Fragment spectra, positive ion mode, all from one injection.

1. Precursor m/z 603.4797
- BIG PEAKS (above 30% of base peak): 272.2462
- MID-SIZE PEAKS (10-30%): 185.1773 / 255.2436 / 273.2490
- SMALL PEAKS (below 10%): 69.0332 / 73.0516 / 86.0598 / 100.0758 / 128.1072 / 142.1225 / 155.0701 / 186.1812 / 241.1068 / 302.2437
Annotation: Best ion formula, uncertain: C30H63N6O6+. RT = 11.1 min.
Chance of each structure for C15H31N3O3 [2M+H]+: CCCCCCCCCC(=O)NCC(C(C)C)[N+]([O-])=NO (in silico) 21%; something else 79%
Assigned peaks: 69.0332 C4H5O+; 86.0598 C4H8NO+; 142.1225 C8H16NO+; 155.0701 C8H11O3+; 255.2436 C15H31N2O+; 302.2437 C15H32N3O3+

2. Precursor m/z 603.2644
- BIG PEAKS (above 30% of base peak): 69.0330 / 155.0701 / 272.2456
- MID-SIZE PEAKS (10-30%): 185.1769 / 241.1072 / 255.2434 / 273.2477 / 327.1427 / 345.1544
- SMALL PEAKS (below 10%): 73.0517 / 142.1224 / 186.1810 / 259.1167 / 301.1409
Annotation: Best ion formula, uncertain: C28H43O14+. This scan alone may not settle the call. Some main peaks are unassigned, so the spectrum may be mixed. RT = 11.0 min

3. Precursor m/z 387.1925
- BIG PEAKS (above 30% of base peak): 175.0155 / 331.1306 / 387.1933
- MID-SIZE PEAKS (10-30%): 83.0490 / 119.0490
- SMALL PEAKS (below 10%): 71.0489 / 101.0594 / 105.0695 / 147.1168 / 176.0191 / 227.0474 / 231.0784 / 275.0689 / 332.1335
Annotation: Best ion formula, uncertain: C19H32O6P+. RT = 9.9 min.
Chance of each structure for C19H31O6P [M+H]+: CC(C)(C)c1ccc(OP2(=O)OCC(CO)(CO)CO2)c(C(C)(C)C)c1 (in silico) 18%; something else 82%
Assigned peaks: 71.0489 C4H7O+; 83.0490 C5H7O+; 105.0695 C8H9+; 119.0490 C8H7O+; 147.1168 C11H15+; 175.0155 C6H8O4P+; 227.0474 C10H12O4P+ (loss of C9H20O2); 231.0784 C10H16O4P+ (loss of C9H16O2); 275.0689 C11H16O6P+ (loss of C8H16); 331.1306 C15H24O6P+ (loss of C4H8); 387.1933 C19H32O6P+ (precursor)

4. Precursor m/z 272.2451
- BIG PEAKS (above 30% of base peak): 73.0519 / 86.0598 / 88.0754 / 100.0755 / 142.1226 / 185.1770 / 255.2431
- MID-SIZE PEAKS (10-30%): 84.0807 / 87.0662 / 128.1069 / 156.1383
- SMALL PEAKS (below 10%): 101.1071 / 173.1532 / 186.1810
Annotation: Low-mass fragments fit 101.1071 C5H13N2+. Formula: undetermined. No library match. RT = 11.0 min

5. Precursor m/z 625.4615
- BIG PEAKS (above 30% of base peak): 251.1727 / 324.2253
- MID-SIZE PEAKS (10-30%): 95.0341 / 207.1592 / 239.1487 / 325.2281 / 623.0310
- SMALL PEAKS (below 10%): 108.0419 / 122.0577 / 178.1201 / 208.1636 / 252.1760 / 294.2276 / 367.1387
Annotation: Best ion formula, uncertain: C30H62N6NaO6+. RT = 11.3 min.
Assigned peaks: 108.0419 C4H7NNaO+; 122.0577 C5H9NNaO+; 178.1201 C9H17NNaO+; 251.1727 C12H24N2NaO2+

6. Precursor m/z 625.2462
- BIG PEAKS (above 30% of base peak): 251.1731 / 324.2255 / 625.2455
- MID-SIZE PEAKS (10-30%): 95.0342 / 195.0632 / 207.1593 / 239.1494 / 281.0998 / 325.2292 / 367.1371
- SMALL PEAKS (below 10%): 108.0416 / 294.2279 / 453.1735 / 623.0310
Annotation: [M+Na]+ of C28H42O14; best candidate, uncertain: CC1CC(=O)OC(C)CC(=O)OC(C)CC(=O)OC(C)CC(=O)OC(C)CC(=O)OC(C)CC(=O)OC(C)CC(=O)O1. This scan alone may not settle the call. RT = 11.0 min.
Chance of each structure for C28H42O14 [M+Na]+: CC1CC(=O)OC(C)CC(=O)OC(C)CC(=O)OC(C)CC(=O)OC(C)CC(=O)OC(C)CC(=O)OC(C)CC(=O)O1 59%; CCC1OC(=O)C(CC)OC(=O)C(CC)OC(=O)C(CC)OC(=O)C(CC)OC(=O)C(CC)OC(=O)C(CC)OC1=O 8%; something else 33%
Assigned peaks: 95.0342 C2H7O4+; 195.0632 C8H12NaO4+; 207.1593 C10H23O4+; 239.1494 C10H23O6+; 625.2455 C28H42NaO14+ (precursor)

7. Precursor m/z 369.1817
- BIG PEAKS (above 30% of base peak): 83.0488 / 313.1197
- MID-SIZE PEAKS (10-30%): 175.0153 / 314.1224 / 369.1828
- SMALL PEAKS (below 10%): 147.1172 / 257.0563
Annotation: Best ion formula, uncertain: C21H25N2O4+. RT = 11.0 min.
Assigned peaks: 83.0488 C5H7O+; 147.1172 C11H15+; 257.0563 C13H9N2O4+ (loss of C8H16); 313.1197 C17H17N2O4+ (loss of C4H8); 369.1828 C21H25N2O4+ (precursor)

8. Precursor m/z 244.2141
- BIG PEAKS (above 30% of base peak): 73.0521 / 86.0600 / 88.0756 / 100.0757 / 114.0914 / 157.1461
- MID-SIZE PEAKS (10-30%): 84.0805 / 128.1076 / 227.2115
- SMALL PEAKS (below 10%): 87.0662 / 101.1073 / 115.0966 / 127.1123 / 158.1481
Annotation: Low-mass fragments fit 101.1073 C5H13N2+. Formula: undetermined. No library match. RT = 10.8 min

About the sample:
Species: Burkholderia cenocepacia
Mass spectrometer: impact II
Preparation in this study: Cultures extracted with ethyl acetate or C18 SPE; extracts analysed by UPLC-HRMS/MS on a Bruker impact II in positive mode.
Extract: ethyl acetate
Strain: K56-2
Medium: M9 minimal medium
Method: positive mode, impact II
Genotype: wild type
Data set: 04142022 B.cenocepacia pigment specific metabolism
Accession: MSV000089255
